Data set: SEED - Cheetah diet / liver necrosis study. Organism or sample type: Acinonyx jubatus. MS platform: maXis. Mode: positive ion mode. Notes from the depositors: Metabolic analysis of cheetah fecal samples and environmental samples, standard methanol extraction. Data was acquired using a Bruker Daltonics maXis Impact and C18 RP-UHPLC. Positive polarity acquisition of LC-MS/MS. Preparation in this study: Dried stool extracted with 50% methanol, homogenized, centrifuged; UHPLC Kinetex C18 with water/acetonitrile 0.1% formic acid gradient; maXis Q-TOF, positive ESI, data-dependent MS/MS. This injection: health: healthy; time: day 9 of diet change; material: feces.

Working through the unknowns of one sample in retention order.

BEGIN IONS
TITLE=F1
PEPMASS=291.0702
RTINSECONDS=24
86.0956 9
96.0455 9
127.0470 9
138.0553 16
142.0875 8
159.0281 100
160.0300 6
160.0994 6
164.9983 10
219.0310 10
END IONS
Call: [M+Na]+ of C10H12N4O5, probably Inosine, O=c1nc[nH]c2c1ncn2C1OC(CO)C(O)C1O. This ion alone may not settle the call. Confidence 0.75.
Peaks:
  m/z 159.0281 C5H4N4NaO+ (C5H8O4 lost)
  m/z 138.0553 C7H8NO2+ (C3H4N3NaO3 lost)
  m/z 127.0470 C3H8N2NaO2+ (C7H4N2O3 lost)

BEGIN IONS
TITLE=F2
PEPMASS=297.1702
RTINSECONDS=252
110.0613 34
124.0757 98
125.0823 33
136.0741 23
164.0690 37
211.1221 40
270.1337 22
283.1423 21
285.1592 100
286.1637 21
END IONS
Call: Small ions: 125.0823 C5H9N4+, 124.0757 C7H10NO+. No confident formula. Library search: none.

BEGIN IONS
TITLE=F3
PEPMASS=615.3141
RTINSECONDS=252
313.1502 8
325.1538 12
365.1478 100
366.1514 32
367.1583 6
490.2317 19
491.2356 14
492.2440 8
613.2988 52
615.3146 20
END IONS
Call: Tentatively Urobilinogen, CCC1=C(C)C(Cc2[nH]c(Cc3[nH]c(CC4NC(=O)C(C)=C4CC)c(C)c3CCC(=O)O)c(CCC(=O)O)c2C)NC1=O (C33H44N4O6, [M+Na]+). Likely class: Tetrapyrroles and derivatives. Confidence 0.60.
Peaks:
  m/z 615.3146 C33H44N4NaO6+ precursor
  m/z 490.2317 C26H33N3NaO5+ (C7H11NO lost)
  m/z 367.1583 C14H24N4NaO6+
  m/z 365.1478 C19H22N2NaO4+
  m/z 325.1538 C19H21N2O3+
  m/z 313.1502 C13H21N4O5+
Ranked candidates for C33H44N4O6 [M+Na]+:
  60% Urobilinogen, CCC1=C(C)C(Cc2[nH]c(Cc3[nH]c(CC4NC(=O)C(C)=C4CC)c(C)c3CCC(=O)O)c(CCC(=O)O)c2C)NC1=O
  5% CCC1=C(C)C(Cc2[nH]c(Cc3[nH]c(CC4NC(=O)C(CC)=C4C)c(C)c3CCC(=O)O)c(CCC(=O)O)c2C)NC1=O
  35% not listed

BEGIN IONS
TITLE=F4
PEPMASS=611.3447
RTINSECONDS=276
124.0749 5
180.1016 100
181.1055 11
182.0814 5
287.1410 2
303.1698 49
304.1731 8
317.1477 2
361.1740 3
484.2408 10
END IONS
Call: Likely formula C33H46N4O7 ([M+H]+, ion C33H47N4O7+). Likely class: Tetrapyrroles and derivatives. Confidence 0.84.
Peaks:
  m/z 303.1698 C17H23N2O3+
  m/z 182.0814 C9H12NO3+
  m/z 180.1016 C10H14NO2+
  m/z 124.0749 C7H10NO+

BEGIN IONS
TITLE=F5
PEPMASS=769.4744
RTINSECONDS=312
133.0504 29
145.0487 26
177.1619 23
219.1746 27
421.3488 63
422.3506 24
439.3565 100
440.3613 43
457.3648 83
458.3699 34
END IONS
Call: Small ions: 133.0504 C6H5N4+. No confident formula. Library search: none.

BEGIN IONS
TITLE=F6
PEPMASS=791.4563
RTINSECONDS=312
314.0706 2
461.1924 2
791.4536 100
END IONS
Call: Composition C41H68NaO13+; not identified further. This ion alone may not settle the call.

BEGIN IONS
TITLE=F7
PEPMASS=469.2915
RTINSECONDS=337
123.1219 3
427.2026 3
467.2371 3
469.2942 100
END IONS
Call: Composition C27H42NaO5+; not identified further. This ion alone may not settle the call.

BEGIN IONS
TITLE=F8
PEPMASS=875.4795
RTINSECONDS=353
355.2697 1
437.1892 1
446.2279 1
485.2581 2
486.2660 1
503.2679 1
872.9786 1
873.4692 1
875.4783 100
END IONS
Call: Likely formula C45H72O15 ([M+Na]+, ion C45H72NaO15+). This ion alone may not settle the call. Confidence 0.73.
Peaks:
  m/z 875.4783 C45H72NaO15+ precursor
  m/z 485.2581 C21H41O12+
  m/z 446.2279 C23H35NaO7+•

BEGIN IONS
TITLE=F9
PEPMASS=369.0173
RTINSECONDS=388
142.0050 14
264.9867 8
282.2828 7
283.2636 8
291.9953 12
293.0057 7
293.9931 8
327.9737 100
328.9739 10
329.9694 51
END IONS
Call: Likely inorganic or metal-containing ion. Confidence 0.80.

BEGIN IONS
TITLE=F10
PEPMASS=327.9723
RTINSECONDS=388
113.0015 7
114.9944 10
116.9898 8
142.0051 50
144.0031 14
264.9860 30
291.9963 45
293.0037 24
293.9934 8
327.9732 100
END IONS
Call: Likely formula C9H5Cl2F6NO ([M+H]+, ion C9H6Cl2F6NO+). Confidence 0.88.
Peaks:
  m/z 327.9732 C9H6Cl2F6NO+ precursor
  m/z 293.0037 C9H6ClF6NO+•
  m/z 291.9963 C9H5ClF6NO+ (HCl lost)
  m/z 264.9860 C8H4ClF6O+ (CH2ClN lost)
  m/z 144.0031 C3H5ClF2NO+ (C6HClF4 lost)
  m/z 142.0051 C6H5ClNO+ (C3HClF6 lost)
  m/z 116.9898 C5H3ClF+
  m/z 114.9944 C5H4ClO+
Ranked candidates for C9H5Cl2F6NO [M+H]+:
  48% 2,5-dichloro-4-(1,1,2,3,3,3-hexafluoropropoxy)aniline, Nc1cc(Cl)c(OC(F)(F)C(F)C(F)(F)F)cc1Cl
  3% Nc1c(Cl)cc(OC(F)(F)C(F)C(F)(F)F)cc1Cl (in silico)
  49% not listed

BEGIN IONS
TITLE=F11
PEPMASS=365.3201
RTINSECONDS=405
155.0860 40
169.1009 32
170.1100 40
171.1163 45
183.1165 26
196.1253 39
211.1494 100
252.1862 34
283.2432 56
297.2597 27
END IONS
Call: Tentative composition C27H41+. Confidence 0.75.
Peaks:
  m/z 196.1253 C15H16+•
  m/z 183.1165 C14H15+ (C13H26 lost)
  m/z 171.1163 C13H15+ (C14H26 lost)
  m/z 170.1100 C13H14+•
  m/z 169.1009 C13H13+ (C14H28 lost)
  m/z 155.0860 C12H11+
Ranked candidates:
  9% Cc1cc2c(c3c1C(C(C)CCCC(C)C)CC3)CCC1CC(O)CCC21C as [M+H-H2O]+
  5% Cc1c2c(cc3c1CCC1(C)C3CCC1C(C)CCCC(C)C)C=CCC2 as [M+H]+
  86% not listed

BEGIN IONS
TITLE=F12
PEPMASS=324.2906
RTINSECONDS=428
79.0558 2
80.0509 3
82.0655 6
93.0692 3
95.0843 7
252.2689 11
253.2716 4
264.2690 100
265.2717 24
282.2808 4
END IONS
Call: Probably Cer 20:1;O2, C20H39NO3, as [M+H-H2O]+. Confidence 0.74.
Peaks:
  m/z 264.2690 C18H34N+ (C2H4O2 lost)
  m/z 252.2689 C17H34N+ (C3H4O2 lost)
  m/z 82.0655 C5H8N+
